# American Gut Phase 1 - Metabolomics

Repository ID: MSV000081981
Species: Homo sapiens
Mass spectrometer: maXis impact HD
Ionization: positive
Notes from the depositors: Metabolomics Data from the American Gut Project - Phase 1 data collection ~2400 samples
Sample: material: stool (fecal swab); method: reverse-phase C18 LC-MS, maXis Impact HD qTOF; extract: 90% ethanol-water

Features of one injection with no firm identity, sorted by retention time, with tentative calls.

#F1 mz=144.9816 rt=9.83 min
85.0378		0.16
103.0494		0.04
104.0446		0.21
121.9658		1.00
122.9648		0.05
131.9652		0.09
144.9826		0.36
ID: Best ion formula, uncertain: C2H7ClO3P+. This scan alone may not settle the call. Some main peaks are unassigned, so the spectrum may be mixed.

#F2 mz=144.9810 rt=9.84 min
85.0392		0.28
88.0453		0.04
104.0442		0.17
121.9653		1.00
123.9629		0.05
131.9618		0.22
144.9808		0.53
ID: Best ion formula, uncertain: C2H7ClO3P+. This scan alone may not settle the call. Some main peaks are unassigned, so the spectrum may be mixed.

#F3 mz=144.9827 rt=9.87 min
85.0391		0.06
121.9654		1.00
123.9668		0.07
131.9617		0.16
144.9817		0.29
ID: Reads as inorganic or metal-containing ion. Estimated probability 0.80.

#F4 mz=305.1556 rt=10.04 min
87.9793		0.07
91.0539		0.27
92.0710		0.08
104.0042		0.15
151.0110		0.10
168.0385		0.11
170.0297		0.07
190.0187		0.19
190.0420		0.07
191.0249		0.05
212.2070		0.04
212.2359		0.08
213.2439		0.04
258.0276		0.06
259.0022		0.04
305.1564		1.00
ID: Low-mass fragments fit 92.0710 C3H10NO2+, 91.0539 C7H7+. Often a marker: 91.0539 (benzyl or tropylium); isomers are possible. No confident formula. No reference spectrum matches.

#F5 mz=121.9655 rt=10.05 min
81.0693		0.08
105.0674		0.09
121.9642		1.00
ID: Reads as inorganic or metal-containing ion. This scan alone may not settle the call. Estimated probability 0.50.

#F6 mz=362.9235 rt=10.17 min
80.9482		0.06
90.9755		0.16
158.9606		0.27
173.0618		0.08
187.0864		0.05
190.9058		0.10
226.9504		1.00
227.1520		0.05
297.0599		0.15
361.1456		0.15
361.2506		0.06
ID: Reads as inorganic or metal-containing ion. Estimated probability 0.80.

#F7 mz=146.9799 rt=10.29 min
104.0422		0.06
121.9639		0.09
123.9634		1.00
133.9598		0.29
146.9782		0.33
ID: Reads as inorganic or metal-containing ion. Estimated probability 0.80.

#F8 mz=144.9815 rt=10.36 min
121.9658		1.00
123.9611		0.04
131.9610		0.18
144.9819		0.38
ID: Reads as inorganic or metal-containing ion. Estimated probability 0.80.

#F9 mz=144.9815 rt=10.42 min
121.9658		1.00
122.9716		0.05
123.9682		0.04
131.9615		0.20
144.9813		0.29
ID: Reads as inorganic or metal-containing ion. Estimated probability 0.80.

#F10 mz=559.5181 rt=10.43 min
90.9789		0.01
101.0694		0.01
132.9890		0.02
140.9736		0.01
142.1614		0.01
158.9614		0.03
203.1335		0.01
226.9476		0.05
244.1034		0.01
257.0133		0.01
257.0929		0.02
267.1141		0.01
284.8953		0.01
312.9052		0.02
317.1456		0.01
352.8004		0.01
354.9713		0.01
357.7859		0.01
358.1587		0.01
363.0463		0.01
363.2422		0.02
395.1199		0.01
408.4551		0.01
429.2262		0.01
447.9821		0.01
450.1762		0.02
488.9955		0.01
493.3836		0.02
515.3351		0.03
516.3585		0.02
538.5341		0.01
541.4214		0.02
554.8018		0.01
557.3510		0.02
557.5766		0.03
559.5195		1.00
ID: Best ion formula, uncertain: C34H68N2NaO2+. Another ion of the same compound would help confirm this.

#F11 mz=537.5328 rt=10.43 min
90.9764		0.06
101.0716		0.12 <C4H9N2O+>
147.0195		0.07
162.9999		0.06
199.0357		0.09
203.1272		0.06
226.9450		0.16
230.0117		0.06
230.9826		0.07
233.0245		0.06
279.2796		0.07 <C18H35N2+>
280.2748		0.11
281.2959		0.39 <C18H37N2+>
282.2153		0.07
282.2796		1.00 <C18H36NO+>
283.2269		0.06
283.2851		0.20
299.3103		0.23
300.3106		0.06
301.0086		0.07
301.0539		0.06
326.8729		0.06
335.1575		0.10
336.9040		0.07
340.2984		0.06
358.0455		0.08
379.1285		0.06
419.2441		0.10
442.0362		0.08
456.9977		0.06
472.0480		0.06
479.3286		0.06
497.0260		0.05
535.4464		0.10
537.5370		0.56 <C34H69N2O2+ (precursor)>
ID: [M+H]+ of C34H68N2O2; a weak lead is N-[2-(hexadecanoylamino)ethyl]hexadecanamide, CCCCCCCCCCCCCCCC(=O)NCCNC(=O)CCCCCCCCCCCCCCC or something close to it. This scan alone may not settle the call. Estimated probability 0.63.
Ranked candidates for C34H68N2O2 [M+H]+: N-[2-(hexadecanoylamino)ethyl]hexadecanamide, CCCCCCCCCCCCCCCC(=O)NCCNC(=O)CCCCCCCCCCCCCCC 0.63; none of these 0.37

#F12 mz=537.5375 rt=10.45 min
90.9786		0.06
104.0084		0.07
170.0295		0.04
233.0241		0.06
281.2942		0.11 <C18H37N2+>
282.2784		1.00 <C18H36NO+>
283.2856		0.15
299.3055		0.18 <C18H39N2O+>
479.3255		0.07
534.5531		0.05
537.5352		0.51 <C34H69N2O2+ (precursor)>
ID: [M+H]+ of C34H68N2O2; a weak lead is N-[2-(hexadecanoylamino)ethyl]hexadecanamide, CCCCCCCCCCCCCCCC(=O)NCCNC(=O)CCCCCCCCCCCCCCC or something close to it. Estimated probability 0.66.
Ranked candidates for C34H68N2O2 [M+H]+: N-[2-(hexadecanoylamino)ethyl]hexadecanamide, CCCCCCCCCCCCCCCC(=O)NCCNC(=O)CCCCCCCCCCCCCCC 0.66; none of these 0.34

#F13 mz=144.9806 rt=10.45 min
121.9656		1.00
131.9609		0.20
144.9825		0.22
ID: Reads as inorganic or metal-containing ion. Estimated probability 0.80.

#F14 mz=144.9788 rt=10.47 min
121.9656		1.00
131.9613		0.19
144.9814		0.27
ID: Reads as inorganic or metal-containing ion. Estimated probability 0.80.

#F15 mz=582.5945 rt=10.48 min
80.9446		0.07
159.9648		0.09
204.8028		0.09
210.9593		0.06
216.0043		0.09
216.9292		0.09
221.1055		0.06
241.9784		0.06
243.1716		0.05
254.0567		0.10
254.2540		0.06
256.1135		0.06
281.2951		0.18 <C18H37N2+>
282.2773		0.78 <C18H36NO+>
283.2817		0.22
299.3035		0.23 <C18H39N2O+>
307.1670		0.10
309.9704		0.06
326.0004		0.11
326.0952		0.05
379.0052		0.06
380.0955		0.07
390.9350		0.07
400.0759		0.07
448.1044		0.07
461.2371		0.07
491.9861		0.08
513.0191		0.07
515.0584		0.05
537.5344		1.00 <C34H69N2O2+ (C2H7N lost)>
538.5323		0.61 <C33H68N3O2+ (C3H8 lost)>
562.5651		0.06
565.4238		0.08
566.4609		0.07
580.4048		0.15
580.5747		0.10
ID: [M+NH4]+ of C36H72N2O2; a weak lead is N-[2-(hexadecanoylamino)ethyl]octadecanamide, CCCCCCCCCCCCCCCCCC(=O)NCCNC(=O)CCCCCCCCCCCCCCC or something close to it. Estimated probability 0.68.
Ranked candidates for C36H72N2O2 [M+NH4]+: N-[2-(hexadecanoylamino)ethyl]octadecanamide, CCCCCCCCCCCCCCCCCC(=O)NCCNC(=O)CCCCCCCCCCCCCCC 0.68; none of these 0.32

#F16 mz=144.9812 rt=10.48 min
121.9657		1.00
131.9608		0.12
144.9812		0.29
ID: Reads as inorganic or metal-containing ion. Estimated probability 0.80.
